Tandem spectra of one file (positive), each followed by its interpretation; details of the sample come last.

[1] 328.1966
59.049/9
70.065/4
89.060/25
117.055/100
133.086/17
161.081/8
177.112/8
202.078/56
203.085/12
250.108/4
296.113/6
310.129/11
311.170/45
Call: [M+NH4]+ of C13H26O8; best candidate, uncertain: COC(=O)COCCOCCOCCOCCOCCO. Confidence 0.68. Retention time: 3.4 min.
Ranked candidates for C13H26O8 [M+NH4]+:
COC(=O)COCCOCCOCCOCCOCCO, p=0.68
none of these, p=0.32
Peaks:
311.170 C13H27O8+ (loss of NH3)
177.112 C8H17O4+ (loss of C5H13NO4)
161.081 C7H13O4+ (loss of C6H17NO4)
133.086 C6H13O3+ (loss of C7H17NO5)
117.055 C5H9O3+
89.060 C4H9O2+
59.049 C3H7O+

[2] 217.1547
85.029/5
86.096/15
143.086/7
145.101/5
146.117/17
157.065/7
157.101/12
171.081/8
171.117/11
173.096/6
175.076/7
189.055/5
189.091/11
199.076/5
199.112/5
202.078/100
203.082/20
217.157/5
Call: Best ion formula, uncertain: C10H21N2O3+. The call may need more than this one scan. Retention time: 3.4 min.

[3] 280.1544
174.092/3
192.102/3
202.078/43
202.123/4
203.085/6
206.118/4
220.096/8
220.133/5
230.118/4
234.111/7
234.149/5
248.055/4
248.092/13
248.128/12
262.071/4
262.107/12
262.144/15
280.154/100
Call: Best ion formula, uncertain: C15H22NO4+. Retention time: 3.3 min.

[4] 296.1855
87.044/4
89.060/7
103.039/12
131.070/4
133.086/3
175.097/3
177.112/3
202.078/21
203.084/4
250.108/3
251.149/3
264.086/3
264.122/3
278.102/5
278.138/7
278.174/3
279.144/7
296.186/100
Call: C16H26NO4+; most likely C16H25NO4 as [M+H]+. No structure assigned. Retention time: 3.3 min.

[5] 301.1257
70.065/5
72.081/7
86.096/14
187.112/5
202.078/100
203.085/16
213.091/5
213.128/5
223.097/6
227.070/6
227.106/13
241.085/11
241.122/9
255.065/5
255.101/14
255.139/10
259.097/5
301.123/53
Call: Probably not a sample metabolite as such: calcium adduct ion, CaC12H25N2O2S+. Confidence 0.57. Retention time: 3.3 min.

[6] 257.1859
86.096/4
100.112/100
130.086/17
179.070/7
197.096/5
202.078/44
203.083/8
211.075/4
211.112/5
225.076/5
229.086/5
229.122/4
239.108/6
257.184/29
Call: C13H25N2O3+; most likely C13H24N2O3 as [M+H]+. No structure assigned. Confidence 0.80. Retention time: 3.4 min.
Peaks:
257.184 precursor
130.086 C6H12NO2+ (loss of C7H13NO)
100.112 C6H14N+ (loss of C7H11NO3)
86.096 C5H12N+ (loss of C8H13NO3)

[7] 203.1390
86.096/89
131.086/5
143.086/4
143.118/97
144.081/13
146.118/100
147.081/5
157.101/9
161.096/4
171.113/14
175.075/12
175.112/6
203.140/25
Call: [M+H]+ of C9H18N2O3; a weak lead is methyl (2S)-2-[(2-aminoacetyl)amino]-4-methylpentanoate, COC(=O)C(CC(C)C)NC(=O)CN or something close to it. Likely class: Carboxylic acids and derivatives. Confidence 0.63. Retention time: 3.3 min.
Ranked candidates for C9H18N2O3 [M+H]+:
methyl (2S)-2-[(2-aminoacetyl)amino]-4-methylpentanoate, COC(=O)C(CC(C)C)NC(=O)CN, p=0.63
methyl (2S,3S)-2-[(2-aminoacetyl)amino]-3-methylpentanoate, CCC(C)C(NC(=O)CN)C(=O)OC, p=0.03
none of these, p=0.34
Peaks:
203.140 precursor
171.113 C8H15N2O2+ (loss of CH4O)
146.118 C7H16NO2+ (loss of C2H3NO)
143.118 C7H15N2O+ (loss of C2H4O2)
86.096 C5H12N+ (loss of C4H7NO3)

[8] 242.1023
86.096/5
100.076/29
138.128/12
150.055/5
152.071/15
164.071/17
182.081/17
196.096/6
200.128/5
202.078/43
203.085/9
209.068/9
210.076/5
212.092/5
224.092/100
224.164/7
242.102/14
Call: C11H16NO5+; most likely C11H15NO5 as [M+H]+. No structure assigned. Confidence 0.86. Retention time: 3.3 min.
Peaks:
242.102 precursor
224.092 C11H14NO4+ (loss of H2O)
212.092 C10H14NO4+ (loss of CH2O)
210.076 C10H12NO4+ (loss of CH4O)
196.096 C10H14NO3+ (loss of CH2O2)
182.081 C9H12NO3+ (loss of C2H4O2)
164.071 C9H10NO2+ (loss of C2H6O3)
152.071 C8H10NO2+ (loss of C3H6O3)
150.055 C8H8NO2+ (loss of C3H8O3)
100.076 C5H10NO+ (loss of C6H6O4)
86.096 C5H12N+ (loss of C6H4O5)

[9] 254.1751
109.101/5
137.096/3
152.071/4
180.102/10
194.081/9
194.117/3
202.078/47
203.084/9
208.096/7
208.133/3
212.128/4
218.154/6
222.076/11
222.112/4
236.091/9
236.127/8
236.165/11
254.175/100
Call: Best ion formula, uncertain: C14H24NO3+. Retention time: 3.3 min.

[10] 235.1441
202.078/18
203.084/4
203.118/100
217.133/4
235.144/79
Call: C13H19N2O2+; most likely C13H18N2O2 as [M+H]+. No structure assigned. Confidence 0.70. Retention time: 3.3 min.
Peaks:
235.144 precursor
217.133 C13H17N2O+ (loss of H2O)
203.118 C12H15N2O+ (loss of CH4O)

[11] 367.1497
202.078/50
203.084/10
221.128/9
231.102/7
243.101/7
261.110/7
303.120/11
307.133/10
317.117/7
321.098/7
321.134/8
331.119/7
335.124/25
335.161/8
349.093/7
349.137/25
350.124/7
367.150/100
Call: Precursor loses NH3 to 350.124, CH4O to 335.124. Retention time: 3.4 min.

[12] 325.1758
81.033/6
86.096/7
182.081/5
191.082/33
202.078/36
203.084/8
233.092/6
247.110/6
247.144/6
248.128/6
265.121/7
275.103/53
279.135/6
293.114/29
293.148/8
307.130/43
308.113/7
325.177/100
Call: Probably not a sample metabolite as such: calcium adduct ion, CaC10H29N4O5+. Confidence 0.64. Retention time: 3.3 min.

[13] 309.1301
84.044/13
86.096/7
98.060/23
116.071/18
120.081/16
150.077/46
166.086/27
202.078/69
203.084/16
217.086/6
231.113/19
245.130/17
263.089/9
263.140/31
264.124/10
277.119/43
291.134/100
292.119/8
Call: Fragments with one fitting formula: 150.077 C6H8N5+, 116.071 C5H10NO2+, 98.060 C5H8NO+, 86.096 C5H12N+, 84.044 C4H6NO+. Retention time: 3.3 min.

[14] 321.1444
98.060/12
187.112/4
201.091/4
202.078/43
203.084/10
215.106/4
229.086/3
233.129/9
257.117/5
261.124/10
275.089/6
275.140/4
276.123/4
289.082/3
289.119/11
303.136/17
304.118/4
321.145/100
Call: The ion is C16H21N2O5+. This scan alone may not settle the call. Retention time: 3.4 min.

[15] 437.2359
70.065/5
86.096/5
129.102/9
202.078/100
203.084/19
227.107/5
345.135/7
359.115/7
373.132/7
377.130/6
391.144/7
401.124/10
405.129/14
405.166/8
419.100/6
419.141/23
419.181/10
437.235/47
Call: Best ion formula, uncertain: C18H38NaO10+. This ion alone may not settle the call. Retention time: 3.4 min.

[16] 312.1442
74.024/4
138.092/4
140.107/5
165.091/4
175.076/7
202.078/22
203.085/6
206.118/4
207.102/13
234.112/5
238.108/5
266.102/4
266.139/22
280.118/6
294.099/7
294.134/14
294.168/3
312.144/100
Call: C15H22NO6+; most likely C15H21NO6 as [M+H]+. No structure assigned. Confidence 0.87. Retention time: 3.3 min.
Ranked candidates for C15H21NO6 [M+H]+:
Domoic acid, CC(=CC=CC(C)C(=O)O)C1CNC(C(=O)O)C1CC(=O)O, p=0.21
none of these, p=0.79
Peaks:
312.144 precursor
294.134 C15H20NO5+ (loss of H2O)
280.118 C14H18NO5+ (loss of CH4O)
266.139 C14H20NO4+ (loss of CH2O2)
266.102 C13H16NO5+ (loss of C2H6O)
238.108 C12H16NO4+ (loss of C3H6O2)
234.112 C13H16NO3+ (loss of C2H6O3)
207.102 C12H15O3+ (loss of C3H7NO3)
206.118 C12H16NO2+ (loss of C3H6O4)
175.076 C11H11O2+ (loss of C4H11NO4)
165.091 C10H13O2+ (loss of C5H9NO4)
140.107 C8H14NO+ (loss of C7H8O5)
138.092 C8H12NO+ (loss of C7H10O5)
74.024 C2H4NO2+

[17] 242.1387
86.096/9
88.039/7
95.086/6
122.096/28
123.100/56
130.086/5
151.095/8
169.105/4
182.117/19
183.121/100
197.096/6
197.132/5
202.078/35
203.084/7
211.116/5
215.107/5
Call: Best ion formula, uncertain: C12H20NO4+. Some main peaks are unassigned, so the spectrum may be mixed. Retention time: 3.4 min.

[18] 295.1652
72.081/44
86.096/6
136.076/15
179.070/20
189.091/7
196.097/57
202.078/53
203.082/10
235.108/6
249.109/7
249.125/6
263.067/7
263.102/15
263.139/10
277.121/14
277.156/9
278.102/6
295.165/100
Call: [M+H]+ of C15H22N2O4; a weak lead is COC(=O)C(Cc1ccc(O)cc1)NC(=O)C(N)C(C)C or something close to it. Confidence 0.51. Retention time: 3.3 min.
Ranked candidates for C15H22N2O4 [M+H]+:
COC(=O)C(Cc1ccc(O)cc1)NC(=O)C(N)C(C)C, p=0.11
none of these, p=0.89
Peaks:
295.165 precursor
263.139 C14H19N2O3+ (loss of CH4O)
235.108 C12H15N2O3+ (loss of C3H8O)
196.097 C10H14NO3+ (loss of C5H9NO)
189.091 C12H13O2+ (loss of C3H10N2O2)
179.070 C10H11O3+ (loss of C5H12N2O)
136.076 C8H10NO+ (loss of C7H13NO3)
86.096 C5H12N+
72.081 C4H10N+

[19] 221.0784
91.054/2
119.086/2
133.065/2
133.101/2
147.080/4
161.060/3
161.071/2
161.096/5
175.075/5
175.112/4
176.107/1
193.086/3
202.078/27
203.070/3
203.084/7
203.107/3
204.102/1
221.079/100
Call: The ion is C10H14NaO4+. This ion alone may not settle the call. Retention time: 3.3 min.

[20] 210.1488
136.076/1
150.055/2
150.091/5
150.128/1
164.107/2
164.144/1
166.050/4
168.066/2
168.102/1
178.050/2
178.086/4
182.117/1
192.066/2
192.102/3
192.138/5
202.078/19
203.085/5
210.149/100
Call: Best ion formula, uncertain: C12H20NO2+. Retention time: 3.4 min.

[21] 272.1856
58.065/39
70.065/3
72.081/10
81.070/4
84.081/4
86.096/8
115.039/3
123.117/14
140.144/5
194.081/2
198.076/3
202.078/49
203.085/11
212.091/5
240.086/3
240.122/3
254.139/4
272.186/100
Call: C14H26NO4+; most likely C14H25NO4 as [M+H]+. No structure assigned. Confidence 0.81. Retention time: 3.3 min.
Ranked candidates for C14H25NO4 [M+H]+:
CC1(C)CC(OC(=O)CCCC(=O)O)CC(C)(C)N1, p=0.06
COC(=O)CCC(=O)OC1CC(C)(C)NC(C)(C)C1, p=0.05
none of these, p=0.89
Peaks:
272.186 precursor
140.144 C9H18N+ (loss of C5H8O4)
123.117 C9H15+ (loss of C5H11NO4)
115.039 C5H7O3+ (loss of C9H19NO)
86.096 C5H12N+ (loss of C9H14O4)
84.081 C5H10N+ (loss of C9H16O4)
81.070 C6H9+ (loss of C8H17NO4)
72.081 C4H10N+
70.065 C4H8N+
58.065 C3H8N+

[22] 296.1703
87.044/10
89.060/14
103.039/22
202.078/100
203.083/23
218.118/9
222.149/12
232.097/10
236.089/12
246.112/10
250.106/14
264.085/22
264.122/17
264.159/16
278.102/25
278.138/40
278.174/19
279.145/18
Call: Best ion formula, uncertain: C12H26NO7+. This scan alone may not settle the call. Retention time: 3.3 min.

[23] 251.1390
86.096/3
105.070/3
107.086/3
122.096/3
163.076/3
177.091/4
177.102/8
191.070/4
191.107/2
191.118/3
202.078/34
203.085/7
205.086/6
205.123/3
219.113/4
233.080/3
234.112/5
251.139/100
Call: The ion is C13H19N2O3+. This scan alone may not settle the call. Retention time: 3.4 min.

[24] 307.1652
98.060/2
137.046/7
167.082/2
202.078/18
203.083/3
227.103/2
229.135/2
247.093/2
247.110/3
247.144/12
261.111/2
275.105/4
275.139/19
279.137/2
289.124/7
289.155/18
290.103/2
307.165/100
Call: Probably not a sample metabolite as such: calcium adduct ion, CaC10H27N4O4+. Confidence 0.56. Retention time: 3.4 min.

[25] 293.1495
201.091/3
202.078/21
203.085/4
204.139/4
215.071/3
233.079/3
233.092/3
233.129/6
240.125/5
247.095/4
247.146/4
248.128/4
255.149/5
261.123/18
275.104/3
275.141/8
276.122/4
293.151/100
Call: Precursor loses NH3 to 276.122, CH4O to 261.123, CH3NO to 248.128, C2H4O2 to 233.129. Retention time: 3.4 min.

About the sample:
Listed for the study as a whole: Synechococcus, environmental samples
MS platform: Orbitrap Exploris 480
Study design: An interlaboratory ring trial of LC-MS/MS on dissolved organic matter (DOM) from seawater mixed with a Synechococcus algal extract at defined proportions. The design compares sample mixes of marine DOM and algal extract, with blanks and QC mixes, to test reproducibility across laboratories.
Preparation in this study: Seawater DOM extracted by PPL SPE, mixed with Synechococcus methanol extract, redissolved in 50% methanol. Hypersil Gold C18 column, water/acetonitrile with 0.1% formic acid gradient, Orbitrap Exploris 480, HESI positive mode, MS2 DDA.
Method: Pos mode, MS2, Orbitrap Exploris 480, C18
Material: DOM extract with medium algal extract (15 ug)
Project: DOM Interlab Ring Trial LCMS - Lab 26
